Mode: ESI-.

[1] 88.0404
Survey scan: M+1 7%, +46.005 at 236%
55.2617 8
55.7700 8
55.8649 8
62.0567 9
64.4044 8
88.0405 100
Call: Best ion formula, uncertain: C3H6NO2-. May be an in-source fragment. RT = 184 s Collision energy 40.

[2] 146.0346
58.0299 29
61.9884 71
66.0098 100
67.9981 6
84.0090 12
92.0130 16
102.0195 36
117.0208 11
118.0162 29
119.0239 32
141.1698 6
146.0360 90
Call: Best ion formula, uncertain: C7H4N3O-. The spectrum may be mixed. RT = 196 s Collision energy 40.

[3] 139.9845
59.0139 13 C2H3O2- (loss of H3NS2)
76.0225 9 C2H6NS- (loss of O2S)
95.9346 100
139.9847 95 C2H6NO2S2- (precursor)
Call: Tentatively [hydroxysulfonothioyl(methyl)amino]methane, CN(C)S(=O)(O)=S (C2H7NO2S2, [M-H]-). RT = 181 s Collision energy 40.
Chance of each structure for C2H7NO2S2 [M-H]-: [hydroxysulfonothioyl(methyl)amino]methane, CN(C)S(=O)(O)=S: 0.51 | Thiotaurine, NCCS(=O)(O)=S: 0.12 | (hydroxysulfonothioylamino)ethane, CCNS(=O)(O)=S: 0.04 | something else: 0.33

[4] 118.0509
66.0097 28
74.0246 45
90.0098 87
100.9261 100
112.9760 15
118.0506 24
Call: Composition C4H8NO3-; not identified further. The spectrum may be mixed. RT = 189 s Collision energy 25.

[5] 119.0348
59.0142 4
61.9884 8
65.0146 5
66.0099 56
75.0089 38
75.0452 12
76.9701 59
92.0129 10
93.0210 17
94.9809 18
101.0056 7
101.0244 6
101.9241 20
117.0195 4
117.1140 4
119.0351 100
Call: Composition C4H7O4-; not identified further. This ion alone may not settle the call. The spectrum may be mixed. RT = 193 s Collision energy 40.

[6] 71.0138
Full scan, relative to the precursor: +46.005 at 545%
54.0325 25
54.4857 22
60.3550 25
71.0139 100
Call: Composition C3H3O2-; not identified further. May be an in-source fragment. RT = 192 s Collision energy 30.

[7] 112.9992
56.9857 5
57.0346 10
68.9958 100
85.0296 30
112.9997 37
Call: Best ion formula, uncertain: C3HN2O3-. Some main peaks are unassigned, so the spectrum may be mixed. The spectrum may be mixed. RT = 174 s Collision energy 40.

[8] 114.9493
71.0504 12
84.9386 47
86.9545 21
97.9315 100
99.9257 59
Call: Likely inorganic or metal-containing ion. The spectrum may be mixed. RT = 191 s Collision energy 40.

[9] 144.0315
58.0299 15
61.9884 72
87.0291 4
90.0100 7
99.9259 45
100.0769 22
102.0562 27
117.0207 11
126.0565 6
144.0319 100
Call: Best ion formula, uncertain: C6H2N5-. Some main peaks are unassigned, so the spectrum may be mixed. The spectrum may be mixed. RT = 181 s Collision energy 40.

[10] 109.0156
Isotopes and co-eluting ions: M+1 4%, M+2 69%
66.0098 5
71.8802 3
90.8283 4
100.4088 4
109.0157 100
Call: Composition C3HN4O-; not identified further. A better scan would help confirm this. RT = 185 s Collision energy 40.

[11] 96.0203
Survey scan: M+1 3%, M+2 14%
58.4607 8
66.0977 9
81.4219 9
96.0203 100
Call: Composition C3H2N3O-; not identified further. A better scan would help confirm this. RT = 176 s Collision energy 40.

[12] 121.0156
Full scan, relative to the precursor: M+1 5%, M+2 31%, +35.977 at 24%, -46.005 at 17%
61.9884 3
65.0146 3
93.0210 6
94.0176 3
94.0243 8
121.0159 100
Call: Best ion formula, uncertain: C4HN4O-. RT = 190 s Collision energy 40.

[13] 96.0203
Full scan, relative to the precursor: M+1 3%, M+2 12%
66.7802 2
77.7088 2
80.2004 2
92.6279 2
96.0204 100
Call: Composition C3H2N3O-; not identified further. A better scan would help confirm this. RT = 181 s Collision energy 40.

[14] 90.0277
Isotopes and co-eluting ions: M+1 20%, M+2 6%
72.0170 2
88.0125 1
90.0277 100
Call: Best ion formula, uncertain: C3H5O3-. What was isolated is the M+1 isotope of that ion. RT = 172 s Collision energy 40.

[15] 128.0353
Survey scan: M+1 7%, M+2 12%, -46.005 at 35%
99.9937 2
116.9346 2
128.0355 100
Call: Best ion formula, uncertain: C5H6NO3-. A better scan would help confirm this. RT = 183 s Collision energy 20.

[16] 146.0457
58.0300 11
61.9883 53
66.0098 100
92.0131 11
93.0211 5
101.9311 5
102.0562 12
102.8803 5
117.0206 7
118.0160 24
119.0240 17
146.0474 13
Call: Composition C5H8NO4-; not identified further. The spectrum may be mixed. RT = 182 s Collision energy 50.

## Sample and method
MS platform: Thermo Orbitrap Exploris 120
Run type: pooled QC
This injection: material: Colon; chromatography: HILIC; Atlantis Premier BEH Z-HILIC Column (2.1 × 100 mm, 1.7 μm)
Project: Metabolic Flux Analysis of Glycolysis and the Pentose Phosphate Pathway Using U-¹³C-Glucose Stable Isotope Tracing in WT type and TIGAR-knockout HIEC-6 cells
